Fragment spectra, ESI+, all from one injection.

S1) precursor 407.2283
peakList = {70.065: (8, "C4H8N+"), 86.097: (21, "C5H12N+"), 114.103: (20, "C5H12N3+"), 115.087: (17, "C5H11N2O+"), 116.071: (30, "C5H10NO2+"), 120.081: (15, "C8H10N+"), 157.134: (17, "C8H17N2O+"), 161.060: (100, "C10H9O2+"), 166.086: (11, "C9H12NO2+"), 231.149: (12, "C14H19N2O+"), 274.155: (57, "C15H20N3O2+"), 315.182: (10, "C17H23N4O2+"), 389.219: (16, "C20H29N4O4+"), 407.230: (49, "C20H31N4O5+ (precursor)")}
Annotation: Ion C20H31N4O5+, likely [M+H]+ of C20H30N4O5; structure open. This scan alone may not settle the call. It comes off at 3.0 min.
Chance of each structure for C20H30N4O5 [M+H]+: 0.26 Ile-Gln-Phe, CCC(C)C(N)C(=O)NC(CCC(N)=O)C(=O)NC(Cc1ccccc1)C(=O)O | 0.08 Leu-Gln-Phe, CC(C)CC(N)C(=O)NC(CCC(N)=O)C(=O)NC(Cc1ccccc1)C(=O)O | 0.66 other

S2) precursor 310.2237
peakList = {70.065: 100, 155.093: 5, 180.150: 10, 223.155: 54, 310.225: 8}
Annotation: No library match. Ranked ion formulas (unconfirmed): C15H28N5O2+, score 0.67. The first would be C15H27N5O2 as [M+H]+. Under C15H28N5O2+: fragment formulas: 223.155 C11H19N4O+, 180.150 C10H18N3+, 155.093 C6H11N4O+, 70.065 C4H8N+. It comes off at 3.0 min.

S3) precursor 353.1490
peakList = {70.065: (3, "C4H8N+"), 81.070: (4, "C6H9+"), 95.049: (3, "C6H7O+"), 97.065: (3, "C6H9O+"), 107.086: (4, "C8H11+"), 109.065: (4, "C7H9O+"), 125.096: (3, "C8H13O+"), 149.097: (3, "C10H13O+"), 182.083: (3, "C12H10N2+•"), 262.143: 4, 309.124: (3, "C18H17N2O3+"), 321.123: (23, "C19H17N2O3+"), 335.144: 5, 353.151: (100, "C20H21N2O4+ (precursor)")}
Annotation: Ion C20H21N2O4+, likely [M+H]+ of C20H20N2O4; structure open. This scan alone may not settle the call. It comes off at 3.0 min.
Chance of each structure for C20H20N2O4 [M+H]+: 0.16 O=C(O)C(Cc1c[nH]c2ccccc12)NCC=Cc1ccc(O)c(O)c1 (in silico) | 0.05 O=C(O)C(Cc1c[nH]c2ccccc12)NCc1ccc2c(c1)OCCO2 | 0.79 other

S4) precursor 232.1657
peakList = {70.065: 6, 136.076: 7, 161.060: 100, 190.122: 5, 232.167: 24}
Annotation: Ion formula probably C10H22N3O3+. This ion alone may not settle the call. Some main peaks are unassigned, so the spectrum may be mixed. It comes off at 3.0 min.

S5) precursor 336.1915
peakList = {86.097: (22, "C5H12N+"), 120.081: (100, "C8H10N+"), 132.102: (13, "C6H14NO2+"), 143.118: (22, "C7H15N2O+"), 166.086: (5, "C9H12NO2+"), 177.102: (13, "C10H13N2O+"), 189.123: (12, "C8H17N2O3+"), 205.097: (13, "C11H13N2O2+")}
Annotation: [M+H]+ of C17H25N3O4; a weak lead is Gly-Leu-Phe, CC(C)CC(NC(=O)CN)C(=O)NC(Cc1ccccc1)C(=O)O or something close to it. It comes off at 3.0 min.
Chance of each structure for C17H25N3O4 [M+H]+: 0.21 Gly-Leu-Phe, CC(C)CC(NC(=O)CN)C(=O)NC(Cc1ccccc1)C(=O)O | 0.05 Gly-Phe-Leu, CC(C)CC(NC(=O)C(Cc1ccccc1)NC(=O)CN)C(=O)O | 0.05 Gly-Phe-Ile, CCC(C)C(NC(=O)C(Cc1ccccc1)NC(=O)CN)C(=O)O | 0.05 Gly-Ile-Phe, CCC(C)C(NC(=O)CN)C(=O)NC(Cc1ccccc1)C(=O)O | 0.64 other

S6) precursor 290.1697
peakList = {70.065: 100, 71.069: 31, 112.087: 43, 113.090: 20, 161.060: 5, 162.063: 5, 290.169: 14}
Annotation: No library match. Formula: undetermined. Small ions: 112.087 C5H10N3+, 70.065 C4H8N+. It comes off at 3.0 min.

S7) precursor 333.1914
peakList = {84.056: (4, "C3H6N3+"), 138.103: (9, "C7H12N3+"), 155.129: (25, "C7H15N4+"), 161.060: (100, "C10H9O2+"), 232.133: (9, "C14H18NO2+"), 315.182: (50, "C17H23N4O2+"), 333.194: (5, "C17H25N4O3+ (precursor)")}
Annotation: Ion C17H25N4O3+, likely [M+H]+ of C17H24N4O3; structure open. This scan alone may not settle the call. It comes off at 3.0 min.

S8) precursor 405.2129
peakList = {70.065: (94, "C4H8N+"), 112.087: (10, "C5H10N3+"), 114.103: (10, "C5H12N3+"), 161.060: (100, "C10H9O2+"), 194.129: (20, "C10H16N3O+"), 228.134: (13, "C10H18N3O3+"), 232.133: (10, "C14H18NO2+"), 274.155: (9, "C15H20N3O2+"), 291.181: (8, "C15H23N4O2+"), 315.181: (9, "C17H23N4O2+"), 357.193: (7, "C19H25N4O3+"), 369.192: (18, "C20H25N4O3+"), 387.203: (11, "C20H27N4O4+"), 405.214: (44, "C20H29N4O5+ (precursor)")}
Annotation: Ion formula probably C20H29N4O5+. It comes off at 3.0 min.

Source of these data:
Source given for the study: environmental samples
Instrument: Q Exactive
Method: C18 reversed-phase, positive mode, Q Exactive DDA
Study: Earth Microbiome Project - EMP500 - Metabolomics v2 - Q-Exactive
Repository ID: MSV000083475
